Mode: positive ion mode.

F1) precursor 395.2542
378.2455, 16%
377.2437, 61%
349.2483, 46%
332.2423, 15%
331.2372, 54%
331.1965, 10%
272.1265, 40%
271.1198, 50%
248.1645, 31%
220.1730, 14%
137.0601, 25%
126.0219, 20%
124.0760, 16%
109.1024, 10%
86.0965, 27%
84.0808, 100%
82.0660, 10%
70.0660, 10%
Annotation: Ion C21H35N2O5+, likely [M+H]+ of C21H34N2O5; structure open. Estimated probability 0.80. Observed at 3.2 min.
Peak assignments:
- 70.0660 C4H8N+
- 82.0660 C5H8N+
- 84.0808 C5H10N+
- 86.0965 C5H12N+
- 124.0760 C7H10NO+
- 137.0601 C8H9O2+
- 248.1645 C15H22NO2+
- 331.2372 C20H31N2O2+ (CH2O2 + H2O lost)
- 349.2483 C20H33N2O3+ (CH2O2 lost)
- 377.2437 C21H33N2O4+ (H2O lost)

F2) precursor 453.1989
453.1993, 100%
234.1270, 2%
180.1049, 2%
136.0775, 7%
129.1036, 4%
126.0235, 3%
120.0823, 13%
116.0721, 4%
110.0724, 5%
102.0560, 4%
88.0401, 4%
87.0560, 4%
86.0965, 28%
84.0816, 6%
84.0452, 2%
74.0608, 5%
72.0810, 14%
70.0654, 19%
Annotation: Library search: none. No confident formula. Low-mass fragments fit 102.0560 C4H8NO2+, 88.0401 C3H6NO2+, 87.0560 C3H7N2O+, 86.0965 C5H12N+, 84.0816 C5H10N+, 84.0452 C4H6NO+, 74.0608 C3H8NO+, 72.0810 C4H10N+, 70.0654 C4H8N+. Observed at 2.6 min.

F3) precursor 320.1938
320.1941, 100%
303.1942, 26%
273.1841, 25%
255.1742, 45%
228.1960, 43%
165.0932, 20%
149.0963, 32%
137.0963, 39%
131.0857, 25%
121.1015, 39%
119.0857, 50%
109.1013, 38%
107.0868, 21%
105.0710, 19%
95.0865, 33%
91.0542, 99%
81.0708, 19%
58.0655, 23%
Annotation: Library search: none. No confident formula. Low-mass fragments fit 121.1015 C9H13+, 119.0857 C9H11+, 109.1013 C8H13+, 105.0710 C8H9+, 95.0865 C7H11+, 91.0542 C7H7+, 81.0708 C6H9+, 58.0655 C3H8N+. Observed at 3.6 min.

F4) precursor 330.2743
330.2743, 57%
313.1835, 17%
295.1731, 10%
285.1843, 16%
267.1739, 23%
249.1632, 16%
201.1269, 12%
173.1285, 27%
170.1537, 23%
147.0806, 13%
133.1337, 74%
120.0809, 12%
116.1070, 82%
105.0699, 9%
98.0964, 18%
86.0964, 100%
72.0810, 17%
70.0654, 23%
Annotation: Ion C17H36N3O3+, likely [M+H]+ of C17H35N3O3; structure open. Estimated probability 0.73. Observed at 2.4 min.
Peak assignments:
- 70.0654 C4H8N+
- 72.0810 C4H10N+
- 86.0964 C5H12N+
- 98.0964 C6H12N+
- 105.0699 C8H9+
- 116.1070 C6H14NO+
- 120.0809 C8H10N+
- 133.1337 C6H17N2O+
- 147.0806 C10H11O+
- 170.1537 C10H20NO+
- 173.1285 C8H17N2O2+
- 330.2743 C17H36N3O3+ precursor

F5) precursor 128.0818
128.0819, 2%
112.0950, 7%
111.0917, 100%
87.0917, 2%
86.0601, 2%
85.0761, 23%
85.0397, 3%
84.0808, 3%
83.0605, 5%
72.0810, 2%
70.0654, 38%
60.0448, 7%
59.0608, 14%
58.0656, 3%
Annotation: Tentative composition C5H10N3O+. Some main peaks are unassigned, so the spectrum may be mixed. Observed at 6.0 min.

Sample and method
Organism: Mus musculus
Mass spectrometer: Q-Exactive
Preparation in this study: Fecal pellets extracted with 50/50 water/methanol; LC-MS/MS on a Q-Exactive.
This injection: medium: high-fat diet; extract: 50/50 water/methanol; dose: 8 weeks; time: collection 9; genotype: LDLR knockout; material: feces; latitude and longitude as deposited: 32.84 N, 117.26 W; setting: In chamber; treatment: intermittent hypoxia (IHH); cage: 2
Dataset: Mouse Fecal Metabolites
Tags: Mouse, Fecal, Feces
